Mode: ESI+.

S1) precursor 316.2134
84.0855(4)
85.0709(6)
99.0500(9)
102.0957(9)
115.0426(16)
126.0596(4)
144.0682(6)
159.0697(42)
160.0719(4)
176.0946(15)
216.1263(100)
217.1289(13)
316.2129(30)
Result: Ion formula probably C16H30NO5+. A better scan would help confirm this. Some main peaks are unassigned, so the spectrum may be mixed. Retention 2.7 min.

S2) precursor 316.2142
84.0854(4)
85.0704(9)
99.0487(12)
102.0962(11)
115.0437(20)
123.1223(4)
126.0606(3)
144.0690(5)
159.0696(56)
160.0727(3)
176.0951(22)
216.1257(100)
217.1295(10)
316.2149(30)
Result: Composition C16H30NO5+; not identified further. A better scan would help confirm this. Some main peaks are unassigned, so the spectrum may be mixed. Retention 2.7 min.

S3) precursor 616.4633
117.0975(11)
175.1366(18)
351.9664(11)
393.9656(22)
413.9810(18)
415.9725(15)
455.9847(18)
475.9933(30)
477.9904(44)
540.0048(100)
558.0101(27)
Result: Ion formula probably C30H66NO11+. A better scan would help confirm this. Some main peaks are unassigned, so the spectrum may be mixed. Retention 4.9 min.

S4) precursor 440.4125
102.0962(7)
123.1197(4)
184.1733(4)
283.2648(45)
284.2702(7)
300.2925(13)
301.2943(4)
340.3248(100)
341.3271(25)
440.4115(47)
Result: Composition C27H54NO3+; not identified further. A better scan would help confirm this. Retention 5.9 min.

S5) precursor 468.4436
89.0619(5)
102.0953(10)
133.0909(6)
311.2968(54) "C20H39O2+"
312.3044(12)
328.3243(15)
329.3322(5)
368.3551(100) "C23H46NO2+"
369.3585(30)
370.3565(5)
468.4433(58) "precursor"
Result: Tentatively CCCCCCCCCCCCCCCCCC(=O)OCCN1C(C)(C)CC(O)CC1(C)C or a related isomer (C29H57NO3, [M+H]+). Class: Fatty Acyls. Retention 6.3 min.
Structure candidates for C29H57NO3 [M+H]+, most likely first: CCCCCCCCCCCCCCCCCC(=O)OCCN1C(C)(C)CC(O)CC1(C)C, p=61%; not listed, p=39%

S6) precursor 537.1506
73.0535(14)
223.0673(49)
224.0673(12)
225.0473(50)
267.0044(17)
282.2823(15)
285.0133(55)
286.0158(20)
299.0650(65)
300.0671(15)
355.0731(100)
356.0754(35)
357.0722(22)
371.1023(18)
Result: Reads as siloxane background ion. Retention 7.2 min.

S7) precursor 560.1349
224.0658(7)
225.0498(16) "C15H7F2+"
226.0757(8)
227.0418(11)
299.0723(9)
301.0631(16)
303.0628(7)
355.0701(8)
357.0740(14)
358.0735(14)
359.0693(18)
375.0955(8) "C27H13F2+"
560.1370(100) "precursor"
Result: Ion formula probably C28H22F4NO7+. Retention 7.2 min.
Structure candidates for C28H21F4NO7 [M+H]+, most likely first: galicaftor, O=C(O)c1ccc(C2CC(NC(=O)C3(c4ccc5c(c4)OC(F)(F)O5)CC3)c3ccc(OC(F)F)cc3O2)cc1, p=30%; not listed, p=70%

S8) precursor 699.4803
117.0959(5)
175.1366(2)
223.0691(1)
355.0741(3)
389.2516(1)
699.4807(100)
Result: Reads as siloxane background ion. A better scan would help confirm this. Retention 7.4 min.

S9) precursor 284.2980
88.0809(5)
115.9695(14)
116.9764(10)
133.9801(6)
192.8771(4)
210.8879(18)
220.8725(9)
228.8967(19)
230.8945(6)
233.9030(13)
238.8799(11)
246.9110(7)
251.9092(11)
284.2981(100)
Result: Reads as inorganic or metal-containing ion. Retention 7.5 min.

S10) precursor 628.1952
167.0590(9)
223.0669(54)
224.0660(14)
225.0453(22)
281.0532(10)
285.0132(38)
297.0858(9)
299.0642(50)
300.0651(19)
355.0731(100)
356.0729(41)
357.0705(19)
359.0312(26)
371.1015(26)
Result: Reads as siloxane background ion. Retention 7.6 min.

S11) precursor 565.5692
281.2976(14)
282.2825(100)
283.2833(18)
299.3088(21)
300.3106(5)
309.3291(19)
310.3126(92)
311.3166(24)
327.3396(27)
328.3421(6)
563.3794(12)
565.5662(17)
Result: Composition C36H73N2O2+; not identified further. Retention 7.7 min.

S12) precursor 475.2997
251.0499(87)
252.0544(15)
307.1118(100) "C16H20O4P+"
308.1171(20)
363.1244(5)
363.1753(98) "C20H28O4P+"
364.1777(38)
419.2344(12) "C24H36O4P+ (loss of C4H8)"
473.2859(5)
473.3116(7)
473.3486(19)
Result: C28H44O4P+; most likely C28H43O4P as [M+H]+. No structure assigned. Class: Organic phosphoric acids and derivatives. Retention 7.7 min.
Structure candidates for C28H43O4P [M+H]+, most likely first: bis(2,4-ditert-butylphenyl) hydrogen phosphate, CC(C)(C)c1ccc(OP(=O)(O)Oc2ccc(C(C)(C)C)cc2C(C)(C)C)c(C(C)(C)C)c1, p=30%; bis(2,6-ditert-butylphenyl) hydrogen phosphate, CC(C)(C)c1cccc(C(C)(C)C)c1OP(=O)(O)Oc1c(C(C)(C)C)cccc1C(C)(C)C, p=7%; CC(C)(C)CC(C)(C)c1ccc(OP(=O)(O)Oc2ccc(C(C)(C)CC(C)(C)C)cc2)cc1, p=4%; bis(3,5-ditert-butylphenyl) hydrogen phosphate, CC(C)(C)c1cc(OP(=O)(O)Oc2cc(C(C)(C)C)cc(C(C)(C)C)c2)cc(C(C)(C)C)c1, p=3%; not listed, p=56%

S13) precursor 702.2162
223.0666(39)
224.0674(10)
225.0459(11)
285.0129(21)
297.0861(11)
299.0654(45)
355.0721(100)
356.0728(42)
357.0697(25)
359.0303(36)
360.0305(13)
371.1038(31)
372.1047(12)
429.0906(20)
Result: Reads as siloxane background ion. Retention 8.0 min.

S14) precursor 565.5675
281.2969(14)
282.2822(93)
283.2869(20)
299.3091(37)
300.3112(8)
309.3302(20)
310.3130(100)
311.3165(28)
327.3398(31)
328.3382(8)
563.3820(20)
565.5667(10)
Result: Composition C36H73N2O2+; not identified further. A better scan would help confirm this. Retention 8.2 min.

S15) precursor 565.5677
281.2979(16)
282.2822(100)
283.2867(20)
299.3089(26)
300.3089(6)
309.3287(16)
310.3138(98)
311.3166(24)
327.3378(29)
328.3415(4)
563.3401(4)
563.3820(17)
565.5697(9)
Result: Composition C36H73N2O2+; not identified further. A better scan would help confirm this. Some main peaks are unassigned, so the spectrum may be mixed. Retention 8.2 min.

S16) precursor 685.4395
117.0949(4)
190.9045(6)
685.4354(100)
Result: Composition C42H63NaO4P+; not identified further. This ion alone may not settle the call. Retention 8.3 min.

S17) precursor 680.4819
439.2025(11) "C26H32O4P+"
495.2686(65) "C30H40O4P+"
496.2717(23)
551.3282(100) "C34H48O4P+"
552.3278(34) "C33H47NO4P+"
553.3350(9)
607.3939(91) "C38H56O4P+ (loss of C4H11N)"
608.3939(42)
663.4567(68) "C42H64O4P+ (loss of NH3)"
664.4547(35) "C41H63NO4P+ (loss of CH4)"
677.4092(22)
678.4231(22)
Result: Ion formula probably C42H67NO4P+. Retention 8.4 min.

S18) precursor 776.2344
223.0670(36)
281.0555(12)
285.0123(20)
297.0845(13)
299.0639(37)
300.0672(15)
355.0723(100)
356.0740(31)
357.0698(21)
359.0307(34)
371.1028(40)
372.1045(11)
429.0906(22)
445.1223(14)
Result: Reads as siloxane background ion. Retention 8.5 min.

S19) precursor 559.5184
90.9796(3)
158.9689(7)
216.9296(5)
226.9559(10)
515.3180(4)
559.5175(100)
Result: Reads as inorganic or metal-containing ion. Retention 9.5 min.

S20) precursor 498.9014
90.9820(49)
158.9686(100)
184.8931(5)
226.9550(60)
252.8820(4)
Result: Reads as inorganic or metal-containing ion. A better scan would help confirm this. Retention 9.6 min.

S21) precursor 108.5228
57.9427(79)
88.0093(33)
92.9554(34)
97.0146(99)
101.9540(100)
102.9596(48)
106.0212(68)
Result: Reads as inorganic or metal-containing ion. A better scan would help confirm this. Retention 9.7 min.

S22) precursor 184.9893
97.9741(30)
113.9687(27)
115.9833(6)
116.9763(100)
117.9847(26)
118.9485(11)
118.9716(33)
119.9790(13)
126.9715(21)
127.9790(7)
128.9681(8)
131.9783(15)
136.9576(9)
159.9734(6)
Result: Reads as inorganic or metal-containing ion. Retention 9.8 min.

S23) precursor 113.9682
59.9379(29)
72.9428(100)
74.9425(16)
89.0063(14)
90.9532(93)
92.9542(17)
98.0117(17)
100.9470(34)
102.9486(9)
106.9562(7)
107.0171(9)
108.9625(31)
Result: Reads as inorganic or metal-containing ion. Retention 9.8 min.

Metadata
Source: Staphylococcus aureus
Instrument: maXis
Preparation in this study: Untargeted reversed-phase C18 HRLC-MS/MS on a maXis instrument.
Medium: CA-MHB
Method: RP-C18 untargeted HRLC-MS/MS, maXis
Title: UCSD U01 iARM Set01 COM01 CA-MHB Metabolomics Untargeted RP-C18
Tags: UCSD U01
MassIVE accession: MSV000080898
